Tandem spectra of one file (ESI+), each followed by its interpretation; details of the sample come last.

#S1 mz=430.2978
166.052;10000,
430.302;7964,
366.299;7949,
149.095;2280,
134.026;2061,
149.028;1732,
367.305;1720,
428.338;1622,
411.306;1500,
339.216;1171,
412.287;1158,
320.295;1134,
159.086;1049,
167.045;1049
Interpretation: Mass differences fit H2O to 412.287. No confident formula. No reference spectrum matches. Elutes at 505 s.

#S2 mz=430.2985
166.053;10000 <C5H12NO3S+>,
430.297;8799 <C23H44NO4S+ precursor>,
366.301;8423 <C22H40NO3+ loss of CH4OS>,
428.333;4763,
134.027;3198 <C4H8NO2S+>,
411.311;3059,
410.298;2932,
412.297;1564,
367.312;1340,
149.093;1257,
149.025;1201 <C5H9O3S+>,
184.075;838,
320.295;782 <C21H38NO+>,
240.100;712
Interpretation: Ion C23H44NO4S+, likely [M+H]+ of C23H43NO4S; structure open. Likely class: Carboxylic acids and derivatives. A better scan would help confirm this. Confidence 0.91. Elutes at 506 s.

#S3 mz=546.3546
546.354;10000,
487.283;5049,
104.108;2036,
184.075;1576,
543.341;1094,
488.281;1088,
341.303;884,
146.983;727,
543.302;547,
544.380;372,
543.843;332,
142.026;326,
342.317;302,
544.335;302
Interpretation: The ion is C26H54NNaO7P+. Elutes at 506 s.

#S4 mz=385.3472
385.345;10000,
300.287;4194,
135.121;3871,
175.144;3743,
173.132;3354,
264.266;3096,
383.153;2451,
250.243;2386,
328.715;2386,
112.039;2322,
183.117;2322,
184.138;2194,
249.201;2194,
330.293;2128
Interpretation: The ion is C27H45O+. A better scan would help confirm this. Much of the strong signal is not assigned to this ion. Elutes at 506 s.

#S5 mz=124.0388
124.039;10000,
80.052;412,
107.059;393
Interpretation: The ion is C6H6NO2+. A better scan would help confirm this. Elutes at 507 s.

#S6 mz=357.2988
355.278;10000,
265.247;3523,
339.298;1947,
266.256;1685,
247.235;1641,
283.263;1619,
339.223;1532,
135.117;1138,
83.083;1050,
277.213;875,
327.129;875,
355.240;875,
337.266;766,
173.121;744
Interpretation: Best ion formula, uncertain: C21H41O4+. Much of the strong signal is not assigned to this ion. Elutes at 509 s.

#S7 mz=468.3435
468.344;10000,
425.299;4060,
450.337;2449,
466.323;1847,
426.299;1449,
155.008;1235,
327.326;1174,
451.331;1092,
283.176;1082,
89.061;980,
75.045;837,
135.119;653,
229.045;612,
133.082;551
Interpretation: The ion is C23H51NO6P+. A better scan would help confirm this. Elutes at 510 s.

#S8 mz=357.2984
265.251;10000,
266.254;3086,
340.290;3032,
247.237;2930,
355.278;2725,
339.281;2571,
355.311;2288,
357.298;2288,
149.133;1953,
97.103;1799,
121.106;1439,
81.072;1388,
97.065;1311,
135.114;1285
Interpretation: The ion is C21H41O4+. Much of the strong signal is not assigned to this ion. Elutes at 510 s.

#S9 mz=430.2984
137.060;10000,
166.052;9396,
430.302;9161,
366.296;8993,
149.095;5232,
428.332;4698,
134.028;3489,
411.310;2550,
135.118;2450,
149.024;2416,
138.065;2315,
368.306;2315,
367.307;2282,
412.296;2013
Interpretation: No confident formula. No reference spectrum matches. Elutes at 510 s.

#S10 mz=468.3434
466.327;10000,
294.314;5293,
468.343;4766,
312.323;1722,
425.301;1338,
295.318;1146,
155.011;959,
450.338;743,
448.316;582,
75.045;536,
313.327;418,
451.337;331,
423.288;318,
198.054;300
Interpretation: The ion is C23H51NO6P+. Elutes at 512 s.

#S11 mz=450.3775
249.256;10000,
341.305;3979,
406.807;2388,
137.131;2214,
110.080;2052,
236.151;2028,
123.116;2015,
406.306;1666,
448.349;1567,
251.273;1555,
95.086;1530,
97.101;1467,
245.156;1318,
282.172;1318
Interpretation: Small ions: 97.101 C7H13+, 95.086 C7H11+. No confident formula. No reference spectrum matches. Elutes at 513 s.

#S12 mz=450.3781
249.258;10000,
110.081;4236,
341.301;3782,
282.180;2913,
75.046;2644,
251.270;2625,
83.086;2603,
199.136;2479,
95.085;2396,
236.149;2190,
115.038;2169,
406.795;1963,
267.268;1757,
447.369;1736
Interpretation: Small ions: 95.085 C7H11+, 83.086 C6H11+. No confident formula. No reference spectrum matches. Elutes at 514 s.

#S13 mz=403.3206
385.308;10000 <C26H41O2+ loss of H2O>,
339.266;2203 <C24H35O+ loss of C2H8O2>,
386.310;1953,
147.119;1531,
215.180;1296 <C16H23+>,
161.132;1282 <C12H17+>,
95.088;891,
149.131;891 <C11H17+>,
245.160;781,
403.323;781 <C26H43O3+ precursor>,
201.164;734 <C15H21+>,
387.275;687,
150.060;656,
125.062;641
Interpretation: Tentatively CCOC(=O)CCC(C)C1CCC2C3CC(O)C4CC(O)CCC4(C)C3CCC12C or a related isomer (C26H44O4, [M+H-H2O]+). Likely class: Steroids and steroid derivatives. Confidence 0.52. Elutes at 514 s.
Structure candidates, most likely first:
- CCOC(=O)CCC(C)C1CCC2C3CC(O)C4CC(O)CCC4(C)C3CCC12C as [M+H-H2O]+ 0.23
- CCOC(=O)CCC(C)C1CCC2C3CC=C4CC(O)CCC4(C)C3CCC12C as [M+H]+ 0.16
- CCOC(=O)CCC(C)C1CCC2C3C(O)CC4CC(O)CCC4(C)C3CCC12C as [M+H-H2O]+ 0.12
- CCOC(=O)CCC(C)C1CCC2C3CCC4CC(O)CCC4(C)C3CC(O)C12C as [M+H-H2O]+ 0.06
- none of these 0.43

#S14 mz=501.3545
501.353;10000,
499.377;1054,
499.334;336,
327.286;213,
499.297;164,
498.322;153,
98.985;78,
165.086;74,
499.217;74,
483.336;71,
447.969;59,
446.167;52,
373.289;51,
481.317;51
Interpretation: The ion is C29H50NaO5+. This ion alone may not settle the call. Elutes at 519 s.

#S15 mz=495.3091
155.009;10000 <C3H8O5P+>,
495.310;6987 <C24H48O8P+ precursor>,
229.043;5557,
173.020;3264 <C3H10O6P+>,
341.303;3223 <C21H41O3+>,
95.087;2195 <C7H11+>,
98.984;1958 <H4O4P+>,
133.086;1875 <C6H13O3+>,
486.328;1639,
177.109;1236,
109.104;1194,
247.049;1111,
493.307;1055,
493.381;1055
Interpretation: A weak lead: LPG 18:0, C24H49O9P, [M+H-H2O]+. A better scan would help confirm this. Confidence 0.64. Elutes at 520 s.

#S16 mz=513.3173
341.302;10000 <C21H41O3+>,
510.387;3035,
511.393;1971,
342.306;1428,
104.107;963,
117.054;811 <C5H9O3+>,
513.317;392 <C24H50O9P+ precursor>,
95.087;365,
511.318;338,
510.318;310,
495.379;307,
184.072;283,
508.342;276,
511.331;264
Interpretation: Likely the lipid LPG 18:0 (C24H49O9P, [M+H]+). Confidence 0.77. Elutes at 520 s.

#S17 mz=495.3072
155.011;10000,
495.308;9443 <C24H48O8P+ precursor>,
229.046;5171,
98.984;2820 <H4O4P+>,
173.018;2783,
81.070;2118 <C6H9+>,
341.301;2047 <C21H41O3+>,
395.219;2029 <C18H36O7P+>,
247.056;1777 <C6H16O8P+>,
137.128;1472,
493.330;1328,
85.103;1311,
177.163;1257 <C13H21+>,
492.372;1239
Interpretation: A weak lead: LPG O-18:2, C24H47O8P, [M+H]+. Confidence 0.58. Elutes at 521 s.

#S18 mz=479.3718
165.089;10000 <C10H13O2+>,
443.348;8027 <C29H47O3+ loss of 2 H2O>,
461.366;2222,
444.357;2209,
425.352;1548,
166.094;1486,
177.088;1211,
149.092;1161,
155.007;1036,
229.048;974,
163.109;961,
179.106;936 <C11H15O2+>,
83.087;874,
191.105;712 <C12H15O2+>
Interpretation: Ion C29H51O5+, likely [M+H]+ of C29H50O5; structure open. Confidence 0.81. Elutes at 521 s.
Structure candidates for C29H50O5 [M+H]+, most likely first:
- Cc1c(C)c2c(c(C)c1O)CCC(C)(CCCC(CO)CCCC(CO)CCCC(C)CO)O2 0.20
- CCC(O)C(O)CCC(C)(O)CCCC(C)CCCC1(C)CCc2c(C)c(O)c(C)c(C)c2O1 0.06
- none of these 0.74

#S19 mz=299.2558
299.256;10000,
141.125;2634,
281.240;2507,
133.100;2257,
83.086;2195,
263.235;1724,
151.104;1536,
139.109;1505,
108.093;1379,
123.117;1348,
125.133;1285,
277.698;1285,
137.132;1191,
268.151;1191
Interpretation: The ion is C18H35O3+. A better scan would help confirm this. Elutes at 522 s.

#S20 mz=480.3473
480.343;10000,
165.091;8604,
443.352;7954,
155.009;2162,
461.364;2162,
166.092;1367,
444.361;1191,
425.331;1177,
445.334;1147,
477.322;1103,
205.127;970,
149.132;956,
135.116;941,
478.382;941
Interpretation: Small ions: 149.132 C11H17+. No confident formula. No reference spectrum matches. Elutes at 523 s.

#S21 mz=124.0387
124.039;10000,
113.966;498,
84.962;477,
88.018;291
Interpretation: Best ion formula, uncertain: C6H6NO2+. Elutes at 524 s.

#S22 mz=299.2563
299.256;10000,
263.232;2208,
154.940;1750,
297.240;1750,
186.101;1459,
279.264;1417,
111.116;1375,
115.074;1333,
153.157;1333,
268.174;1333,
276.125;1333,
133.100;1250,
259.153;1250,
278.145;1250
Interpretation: The ion is C18H35O3+. A better scan would help confirm this. Elutes at 524 s.

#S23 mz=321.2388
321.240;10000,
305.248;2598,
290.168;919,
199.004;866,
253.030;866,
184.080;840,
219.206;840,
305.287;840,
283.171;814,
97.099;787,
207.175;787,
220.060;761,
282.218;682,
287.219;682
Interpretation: Best ion formula, uncertain: C20H33O3+. A better scan would help confirm this. Elutes at 524 s.

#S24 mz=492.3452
492.344;10000 <C25H51NO6P+ precursor>,
155.010;4023 <C3H8O5P+>,
320.326;2310,
355.319;1721 <C22H43O3+>,
338.343;1179 <C22H44NO+>,
475.335;1101,
489.347;915,
490.357;783,
95.088;767,
98.987;760,
223.170;713 <C14H23O2+>,
229.047;713,
474.339;698,
341.301;558 <C21H41O3+>
Interpretation: Ion C25H51NO6P+, likely [M+H]+ of C25H50NO6P; structure open. Likely class: Glycerophospholipids. A better scan would help confirm this. Confidence 0.73. Elutes at 524 s.

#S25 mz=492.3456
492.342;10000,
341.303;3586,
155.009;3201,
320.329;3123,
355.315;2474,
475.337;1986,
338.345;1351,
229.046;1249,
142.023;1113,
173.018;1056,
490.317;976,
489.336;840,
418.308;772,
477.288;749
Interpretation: Best ion formula, uncertain: C25H51NO6P+. A better scan would help confirm this. Elutes at 525 s.

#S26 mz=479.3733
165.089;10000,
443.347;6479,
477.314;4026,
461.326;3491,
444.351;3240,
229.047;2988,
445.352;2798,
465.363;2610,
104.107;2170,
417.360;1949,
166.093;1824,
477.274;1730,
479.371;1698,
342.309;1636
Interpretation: Best ion formula, uncertain: C29H51O5+. A better scan would help confirm this. Elutes at 526 s.

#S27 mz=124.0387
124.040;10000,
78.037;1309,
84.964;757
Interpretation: Best ion formula, uncertain: C6H6NO2+. A better scan would help confirm this. Elutes at 526 s.

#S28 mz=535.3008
535.300;10000 <C24H49NaO9P+ precursor>,
195.001;2292 <C3H9NaO6P+>,
341.305;2219 <C21H41O3+>,
176.993;1088,
533.374;956,
366.319;560,
499.376;544,
159.097;523,
392.290;470,
519.311;465,
532.373;465,
352.295;439,
123.119;412,
184.072;391
Interpretation: Best ion formula, uncertain: C24H49NaO9P+. Elutes at 526 s.

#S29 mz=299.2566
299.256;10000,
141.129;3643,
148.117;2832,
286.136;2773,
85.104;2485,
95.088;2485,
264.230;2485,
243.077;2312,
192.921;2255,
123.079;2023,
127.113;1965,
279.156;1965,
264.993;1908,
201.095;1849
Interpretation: Best ion formula, uncertain: C18H35O3+. May be an in-source fragment. Much of the strong signal is not assigned to this ion. Elutes at 526 s.

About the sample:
Organism or sample type: Mus musculus
Acquired on: maXis
Sample: method: reverse phase C18, ESI positive, maXis Impact HD; health: FVB, NASH driven HCC; strain: C57Bl/6; time: 5 months; material: feces; antibiotics: none; treatment: high-fat diet; extract: ethanol-water (9:1)
Dataset: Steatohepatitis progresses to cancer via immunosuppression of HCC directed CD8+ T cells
